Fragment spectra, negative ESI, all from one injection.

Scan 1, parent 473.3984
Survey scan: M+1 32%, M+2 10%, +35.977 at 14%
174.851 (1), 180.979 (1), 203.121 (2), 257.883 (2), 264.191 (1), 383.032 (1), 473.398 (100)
Tentative composition C31H53O3-. This ion alone may not settle the call. It comes off at 5.5 min. Energy setting: 30.

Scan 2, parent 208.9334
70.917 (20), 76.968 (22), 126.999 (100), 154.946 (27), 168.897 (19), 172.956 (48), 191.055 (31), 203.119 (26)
Reads as inorganic or metal-containing ion. A better scan would help confirm this. (p = 0.78). It comes off at 5.6 min. Energy setting: 30.

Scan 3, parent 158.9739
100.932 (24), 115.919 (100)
Reads as inorganic or metal-containing ion. (p = 0.80). It comes off at 5.6 min. Energy setting: 30.

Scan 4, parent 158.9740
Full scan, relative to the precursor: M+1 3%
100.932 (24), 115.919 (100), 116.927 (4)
Reads as inorganic or metal-containing ion. (p = 0.80). It comes off at 5.6 min. Energy setting: 30.

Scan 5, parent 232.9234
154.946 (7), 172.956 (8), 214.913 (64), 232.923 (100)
Reads as inorganic or metal-containing ion. (p = 0.80). It comes off at 5.5 min. Energy setting: 30.

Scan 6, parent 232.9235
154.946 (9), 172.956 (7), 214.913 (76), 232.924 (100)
Reads as inorganic or metal-containing ion. (p = 0.80). It comes off at 5.5 min. Energy setting: 30.

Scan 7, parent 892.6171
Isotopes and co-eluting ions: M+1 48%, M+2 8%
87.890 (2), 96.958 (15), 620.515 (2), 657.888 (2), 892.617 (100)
Likely the lipid SHexCer 41:1;O3 (C47H91NO12S, [M-H]-). (p = 0.78). It comes off at 5.6 min. Energy setting: 30.
Peak assignments: 892.617 C47H90NO12S- precursor; 96.958 HO4S-

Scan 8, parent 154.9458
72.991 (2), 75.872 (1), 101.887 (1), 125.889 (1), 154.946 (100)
Reads as inorganic or metal-containing ion. (p = 0.65). It comes off at 5.5 min. Energy setting: 30.

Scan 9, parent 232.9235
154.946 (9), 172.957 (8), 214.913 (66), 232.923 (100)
Reads as inorganic or metal-containing ion. (p = 0.80). It comes off at 5.6 min. Energy setting: 30.

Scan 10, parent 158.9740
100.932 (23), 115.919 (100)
Reads as inorganic or metal-containing ion. (p = 0.80). It comes off at 5.5 min. Energy setting: 30.

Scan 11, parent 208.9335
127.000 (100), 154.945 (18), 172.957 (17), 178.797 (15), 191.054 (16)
Reads as inorganic or metal-containing ion. A better scan would help confirm this. (p = 0.78). It comes off at 5.5 min. Energy setting: 30.

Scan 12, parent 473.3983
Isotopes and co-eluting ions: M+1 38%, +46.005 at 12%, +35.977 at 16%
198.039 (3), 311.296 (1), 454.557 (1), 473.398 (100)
Tentative composition C31H53O3-. A better scan would help confirm this. It comes off at 5.6 min. Energy setting: 30.

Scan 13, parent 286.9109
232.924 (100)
Reads as inorganic or metal-containing ion. A better scan would help confirm this. (p = 0.78). It comes off at 5.5 min. Energy setting: 30.

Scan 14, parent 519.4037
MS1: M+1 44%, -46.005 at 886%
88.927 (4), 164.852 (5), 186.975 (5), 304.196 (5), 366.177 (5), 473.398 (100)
Tentative composition C32H55O5-. (p = 0.90). It comes off at 5.5 min. Energy setting: 30.
Peak assignments: 473.398 C31H53O3- (CH2O2 lost)

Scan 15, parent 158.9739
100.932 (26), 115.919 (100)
Reads as inorganic or metal-containing ion. (p = 0.80). It comes off at 5.5 min. Energy setting: 30.

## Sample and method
Species: Homo sapiens
MS platform: Thermo Q Exactive Plus Orbitrap
Study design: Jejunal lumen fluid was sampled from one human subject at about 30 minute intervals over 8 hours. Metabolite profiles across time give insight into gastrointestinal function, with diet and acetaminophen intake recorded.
Sample metadata: time: time point 8; method: CSH, negative mode; material: jejunum lumen supernatant; factor: Time point 8
Study: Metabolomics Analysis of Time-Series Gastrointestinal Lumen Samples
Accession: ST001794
